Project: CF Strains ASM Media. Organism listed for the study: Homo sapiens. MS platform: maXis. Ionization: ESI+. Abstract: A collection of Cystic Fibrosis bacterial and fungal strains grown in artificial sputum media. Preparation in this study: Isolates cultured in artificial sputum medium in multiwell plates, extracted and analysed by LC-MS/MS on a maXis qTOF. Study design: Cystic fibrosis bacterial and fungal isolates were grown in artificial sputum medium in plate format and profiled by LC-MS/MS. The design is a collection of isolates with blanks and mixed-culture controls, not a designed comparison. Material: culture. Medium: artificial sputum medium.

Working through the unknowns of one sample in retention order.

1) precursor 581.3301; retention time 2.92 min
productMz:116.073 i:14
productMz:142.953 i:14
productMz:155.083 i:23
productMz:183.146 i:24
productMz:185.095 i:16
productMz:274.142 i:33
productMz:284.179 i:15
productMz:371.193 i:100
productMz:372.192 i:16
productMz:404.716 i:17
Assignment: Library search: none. No formula scored well.

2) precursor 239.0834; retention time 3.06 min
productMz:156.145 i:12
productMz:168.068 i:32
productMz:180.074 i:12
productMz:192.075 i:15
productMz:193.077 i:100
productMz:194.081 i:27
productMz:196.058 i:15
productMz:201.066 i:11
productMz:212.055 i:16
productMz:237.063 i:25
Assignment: Tentative composition C14H11N2O2+. This scan alone may not settle the call.

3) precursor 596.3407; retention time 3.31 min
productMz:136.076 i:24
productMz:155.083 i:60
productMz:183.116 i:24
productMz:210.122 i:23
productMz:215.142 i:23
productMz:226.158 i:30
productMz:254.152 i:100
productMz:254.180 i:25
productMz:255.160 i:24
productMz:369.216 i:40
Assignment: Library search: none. No formula scored well.

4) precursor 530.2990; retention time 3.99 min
productMz:120.079 i:25
productMz:127.087 i:59 label:C6H11N2O+
productMz:150.094 i:17
productMz:155.083 i:49 label:C7H11N2O2+
productMz:156.083 i:18
productMz:229.156 i:100 label:C11H21N2O3+
productMz:230.160 i:36
productMz:261.116 i:17
productMz:284.147 i:17
productMz:358.170 i:16 label:C14H24N5O6+
Assignment: Tentative composition C27H40N5O6+. This scan alone may not settle the call. (p = 0.81).
Possible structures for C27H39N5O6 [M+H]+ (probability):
- 0.13 CCC(C)C(NC(=O)C1CCCN1C(=O)C(Cc1ccccc1)NC(=O)C1CCCN1C(=O)CN)C(=O)O
- 0.08 CC(C)CC(NC(=O)C1CCCN1C(=O)C(Cc1ccccc1)NC(=O)C1CCCN1C(=O)CN)C(=O)O
- 0.03 CC=C(NC(=O)C(C)N)C(=O)NC(Cc1ccccc1)C(=O)N1CCCC1C(=O)NC(CC(C)C)C(=O)O (in silico)
- 0.76 not listed

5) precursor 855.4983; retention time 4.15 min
productMz:126.053 i:18
productMz:200.143 i:17 label:C14H18N+
productMz:310.967 i:19
productMz:360.190 i:100
productMz:361.203 i:27
productMz:396.290 i:18
productMz:397.247 i:32
productMz:496.318 i:35
productMz:497.308 i:20
productMz:611.834 i:22
Assignment: Tentative composition C43H67N8O10+. (p = 0.57)

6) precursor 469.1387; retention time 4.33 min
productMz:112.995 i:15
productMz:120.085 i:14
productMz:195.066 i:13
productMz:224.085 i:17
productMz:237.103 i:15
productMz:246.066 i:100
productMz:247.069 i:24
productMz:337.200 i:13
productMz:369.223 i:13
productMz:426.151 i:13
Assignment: Tentative composition C26H18N6NaO2+. Another ion of the same compound would help confirm this.

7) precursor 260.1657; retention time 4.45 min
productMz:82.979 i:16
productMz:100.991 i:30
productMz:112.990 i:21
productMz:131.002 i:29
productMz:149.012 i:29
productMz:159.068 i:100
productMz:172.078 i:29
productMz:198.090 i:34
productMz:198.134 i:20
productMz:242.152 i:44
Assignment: Likely formula C16H21NO2 ([M+H]+, ion C16H22NO2+). Some main peaks are unassigned, so the spectrum may be mixed.

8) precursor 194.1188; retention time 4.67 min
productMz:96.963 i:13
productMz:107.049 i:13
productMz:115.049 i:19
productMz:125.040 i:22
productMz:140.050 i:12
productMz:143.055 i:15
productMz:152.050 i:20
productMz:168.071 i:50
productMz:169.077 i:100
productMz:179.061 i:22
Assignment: Tentative composition C11H16NO2+. This scan alone may not settle the call. Some main peaks are unassigned, so the spectrum may be mixed.

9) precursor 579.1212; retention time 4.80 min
productMz:207.057 i:50 label:C13H7N2O+
productMz:219.029 i:18
productMz:225.068 i:65
productMz:237.033 i:17
productMz:253.046 i:100 label:C10H9N2O6+
productMz:255.045 i:20
productMz:263.012 i:15
productMz:273.057 i:16
productMz:281.024 i:17
productMz:299.040 i:16
Assignment: Tentative composition C27H23N4O9S+. This scan alone may not settle the call. (p = 0.74)

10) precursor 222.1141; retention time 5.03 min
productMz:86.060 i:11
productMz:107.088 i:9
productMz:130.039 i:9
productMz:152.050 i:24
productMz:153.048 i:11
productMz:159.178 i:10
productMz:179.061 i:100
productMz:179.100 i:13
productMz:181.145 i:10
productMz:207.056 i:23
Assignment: Tentative composition C12H16NO3+. This scan alone may not settle the call. Some main peaks are unassigned, so the spectrum may be mixed.

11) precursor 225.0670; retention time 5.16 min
productMz:91.054 i:11
productMz:113.033 i:10
productMz:122.033 i:14
productMz:153.044 i:10
productMz:170.063 i:16
productMz:171.054 i:23 label:C10H7N2O+
productMz:179.062 i:100 label:C12H7N2+
productMz:194.107 i:12
productMz:197.075 i:15
productMz:207.056 i:18 label:C13H7N2O+
Assignment: [M+H]+ of C13H8N2O2; best candidate, uncertain: phenazine-1-carboxylic acid, O=C(O)c1cccc2nc3ccccc3nc12. Class: Diazanaphthalenes. (p = 0.62).
Possible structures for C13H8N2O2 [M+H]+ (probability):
- 0.62 phenazine-1-carboxylic acid, O=C(O)c1cccc2nc3ccccc3nc12
- 0.38 not listed

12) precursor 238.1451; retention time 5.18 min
productMz:106.065 i:20 label:C7H8N+
productMz:107.074 i:28
productMz:109.068 i:20
productMz:119.087 i:28
productMz:121.089 i:25
productMz:134.096 i:18 label:C9H12N+
productMz:136.113 i:45 label:C9H14N+
productMz:137.118 i:18
productMz:148.077 i:100
productMz:178.123 i:91 label:C11H16NO+
Assignment: Likely formula C13H19NO3 ([M+H]+, ion C13H20NO3+). (p = 0.89)

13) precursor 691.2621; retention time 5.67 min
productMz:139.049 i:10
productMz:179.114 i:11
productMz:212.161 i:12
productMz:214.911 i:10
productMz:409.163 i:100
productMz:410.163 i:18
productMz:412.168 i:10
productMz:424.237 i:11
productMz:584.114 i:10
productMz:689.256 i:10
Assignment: Tentative composition C32H44NaO15+. This scan alone may not settle the call. (p = 0.75)

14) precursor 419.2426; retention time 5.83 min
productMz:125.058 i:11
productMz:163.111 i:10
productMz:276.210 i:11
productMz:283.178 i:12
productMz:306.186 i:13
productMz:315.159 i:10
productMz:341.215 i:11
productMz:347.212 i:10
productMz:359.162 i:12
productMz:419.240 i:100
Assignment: Tentative composition C22H36NaO6+. Another ion of the same compound would help confirm this.

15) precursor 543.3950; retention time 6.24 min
productMz:270.185 i:20 label:C18H24NO+
productMz:271.189 i:4
productMz:272.202 i:100 label:C18H26NO+
productMz:273.206 i:20
Assignment: Tentative composition C36H51N2O2+. (p = 0.76)

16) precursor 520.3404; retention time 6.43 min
productMz:86.097 i:23 label:C5H12N+
productMz:184.075 i:100
productMz:190.051 i:10 label:C10H8NO3+
productMz:252.060 i:11
productMz:256.160 i:11
productMz:307.680 i:12
productMz:337.119 i:10
productMz:337.250 i:11
productMz:361.286 i:11 label:C20H42O3P+
productMz:416.842 i:11
Assignment: Tentative composition C26H51NO7P+. (p = 0.86)

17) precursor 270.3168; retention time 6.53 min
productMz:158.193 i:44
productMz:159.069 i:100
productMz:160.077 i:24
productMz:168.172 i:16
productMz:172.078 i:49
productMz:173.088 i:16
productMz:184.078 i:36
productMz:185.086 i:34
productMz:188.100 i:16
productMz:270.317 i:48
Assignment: The ion is C18H40N+. This scan alone may not settle the call. Some main peaks are unassigned, so the spectrum may be mixed.

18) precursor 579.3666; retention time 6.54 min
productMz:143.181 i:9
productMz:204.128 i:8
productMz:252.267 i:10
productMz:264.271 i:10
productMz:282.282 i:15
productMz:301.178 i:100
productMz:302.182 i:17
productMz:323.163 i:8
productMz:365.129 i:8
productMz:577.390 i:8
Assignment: Tentative composition C34H52NaO6+. (p = 0.59)

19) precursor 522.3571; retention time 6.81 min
productMz:86.100 i:10
productMz:98.985 i:13 label:H4O4P+
productMz:116.005 i:10
productMz:184.076 i:100 label:C12H10NO+
productMz:184.111 i:10
productMz:185.993 i:16
productMz:351.136 i:16
productMz:395.231 i:10
productMz:463.214 i:19
productMz:464.233 i:14
Assignment: Tentative composition C26H53NO7P+. (p = 0.61)

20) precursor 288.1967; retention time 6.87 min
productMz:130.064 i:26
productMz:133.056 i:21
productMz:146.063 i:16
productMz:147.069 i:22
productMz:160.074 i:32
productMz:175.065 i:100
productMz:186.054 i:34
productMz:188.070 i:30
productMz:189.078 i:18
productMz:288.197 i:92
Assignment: The ion is C18H26NO2+. Some main peaks are unassigned, so the spectrum may be mixed.

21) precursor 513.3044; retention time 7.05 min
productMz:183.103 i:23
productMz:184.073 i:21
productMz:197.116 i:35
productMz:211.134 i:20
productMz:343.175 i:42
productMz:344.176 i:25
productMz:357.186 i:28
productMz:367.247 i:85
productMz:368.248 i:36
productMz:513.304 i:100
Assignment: Tentative composition C25H46NaO9+.

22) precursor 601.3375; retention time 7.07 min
productMz:95.087 i:17
productMz:113.096 i:10 label:C7H13O+
productMz:155.013 i:13
productMz:171.121 i:10
productMz:185.194 i:10
productMz:284.296 i:11
productMz:301.233 i:20
productMz:305.213 i:13 label:C19H29O3+
productMz:341.307 i:100 label:C21H41O3+
productMz:342.311 i:38
Assignment: A weak lead: LPI 18:0, C27H53O12P, [M+H]+. (p = 0.57)

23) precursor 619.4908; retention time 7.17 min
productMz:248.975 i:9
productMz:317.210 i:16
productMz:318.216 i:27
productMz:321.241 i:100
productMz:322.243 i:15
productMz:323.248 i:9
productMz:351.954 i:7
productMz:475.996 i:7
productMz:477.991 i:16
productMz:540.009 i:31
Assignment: The ion is C36H68NaO6+. This scan alone may not settle the call. (p = 0.91)

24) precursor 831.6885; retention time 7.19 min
productMz:184.075 i:100 label:C12H10NO+
productMz:185.075 i:28
productMz:335.158 i:9
productMz:336.087 i:10
productMz:365.265 i:10
productMz:423.157 i:9
productMz:425.232 i:9
productMz:513.069 i:10
productMz:691.658 i:11
productMz:711.380 i:10
Assignment: A weak lead: SM 42:1;O3, C47H95N2O7P, [M+H]+. This scan alone may not settle the call. (p = 0.66)

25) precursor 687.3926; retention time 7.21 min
productMz:308.343 i:9
productMz:315.105 i:35
productMz:333.141 i:9 label:C11H25O11+
productMz:365.122 i:8
productMz:395.277 i:65
productMz:503.246 i:32
productMz:504.258 i:12
productMz:541.338 i:27
productMz:542.340 i:13
productMz:687.393 i:100 label:C33H60NaO13+ (precursor)
Assignment: Tentative composition C33H60NaO13+. (p = 0.79)

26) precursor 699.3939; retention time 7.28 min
productMz:169.048 i:7 label:C6H10NaO4+
productMz:211.135 i:12
productMz:315.107 i:29
productMz:316.117 i:5
productMz:357.190 i:5
productMz:407.279 i:42
productMz:408.283 i:6
productMz:503.250 i:17
productMz:553.336 i:18 label:C28H50NaO9+
productMz:699.395 i:100 label:C34H60NaO13+ (precursor)
Assignment: Likely formula C34H60O13 ([M+Na]+, ion C34H60NaO13+). (p = 0.89).
Possible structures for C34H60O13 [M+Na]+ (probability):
- 0.12 CCCCCCCC=CC(CC(=O)O)OC(=O)CC(CCCCCCC)OC1OC(C)C(O)C(O)C1OC1OC(C)C(O)C(O)C1O (in silico)
- 0.88 not listed

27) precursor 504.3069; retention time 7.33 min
productMz:107.086 i:20 label:C8H11+
productMz:120.970 i:19
productMz:136.122 i:21
productMz:153.128 i:39 label:C10H17O+
productMz:171.141 i:20
productMz:195.006 i:18
productMz:341.308 i:51 label:C21H41O3+
productMz:443.250 i:41
productMz:461.267 i:100 label:C21H43NaO7P+
productMz:462.262 i:47 label:C20H42NNaO7P+
Assignment: Likely the lipid LPE 18:0 (C23H48NO7P, [M+Na]+). (p = 0.81)

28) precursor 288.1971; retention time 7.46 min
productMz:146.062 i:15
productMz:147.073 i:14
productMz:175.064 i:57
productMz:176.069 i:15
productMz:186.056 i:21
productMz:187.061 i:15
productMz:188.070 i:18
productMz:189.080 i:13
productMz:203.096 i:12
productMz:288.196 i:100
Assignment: Tentative composition C18H26NO2+.

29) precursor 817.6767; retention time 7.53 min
productMz:86.103 i:12
productMz:125.003 i:6
productMz:184.074 i:100 label:C5H15NO4P+
productMz:185.078 i:7
productMz:392.268 i:5
productMz:489.342 i:6 label:C25H50N2O5P+
productMz:675.641 i:6
productMz:723.413 i:8
productMz:815.686 i:6
productMz:817.688 i:12
Assignment: Likely the lipid PC O-38:2 (C46H90NO7P, [M+NH4]+). This scan alone may not settle the call. (p = 0.70)

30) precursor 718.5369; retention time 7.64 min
productMz:135.116 i:17 label:C10H15+
productMz:177.112 i:14
productMz:184.076 i:31 label:C12H10NO+
productMz:185.015 i:31
productMz:237.100 i:15
productMz:577.461 i:27 label:C32H66O6P+
productMz:577.518 i:100 label:C37H69O4+
productMz:578.522 i:44
productMz:579.528 i:26
productMz:605.554 i:15
Assignment: Tentative composition C39H77NO8P+. Class: Glycerophospholipids. (p = 0.88)

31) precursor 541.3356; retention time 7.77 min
productMz:187.058 i:18 label:C6H12NaO5+
productMz:197.113 i:14 label:C9H18NaO3+
productMz:211.132 i:34
productMz:225.148 i:15
productMz:357.191 i:45
productMz:358.192 i:10
productMz:371.209 i:11 label:C19H31O7+
productMz:395.278 i:64
productMz:396.283 i:18
productMz:541.335 i:100 label:C27H50NaO9+ (precursor)
Assignment: Tentative composition C27H50NaO9+. (p = 0.58).
Possible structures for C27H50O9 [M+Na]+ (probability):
- 0.13 CCCCCCCC(COC1OC(C)C(O)C(O)C1O)CC(=O)OC(CCCCCCC)CC(=O)O
- 0.03 CCCCCCCCC(CC(=O)OC(CCCCCCC)CC(=O)O)OC1OC(C)C(O)C(O)C1O
- 0.03 CCCCCCCC(CC(=O)OC(CCCCCCC)CC(=O)O)OCC1OC(C)C(O)C(O)C1O
- 0.81 not listed

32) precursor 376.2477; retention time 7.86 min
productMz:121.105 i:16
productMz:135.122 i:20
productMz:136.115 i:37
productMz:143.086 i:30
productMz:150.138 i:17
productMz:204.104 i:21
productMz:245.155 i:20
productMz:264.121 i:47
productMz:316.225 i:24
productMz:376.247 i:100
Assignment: Tentative composition C22H34NO4+.

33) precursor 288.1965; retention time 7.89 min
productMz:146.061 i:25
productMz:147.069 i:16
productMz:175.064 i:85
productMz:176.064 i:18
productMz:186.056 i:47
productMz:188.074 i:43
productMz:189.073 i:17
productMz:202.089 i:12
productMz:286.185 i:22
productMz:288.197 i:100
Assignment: The ion is C18H26NO2+. This scan alone may not settle the call.

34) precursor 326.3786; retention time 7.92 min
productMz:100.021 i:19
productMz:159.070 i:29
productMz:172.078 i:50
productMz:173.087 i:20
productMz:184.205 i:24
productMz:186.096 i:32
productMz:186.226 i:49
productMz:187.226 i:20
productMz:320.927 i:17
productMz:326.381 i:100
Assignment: Tentative composition C22H48N+. Some main peaks are unassigned, so the spectrum may be mixed.
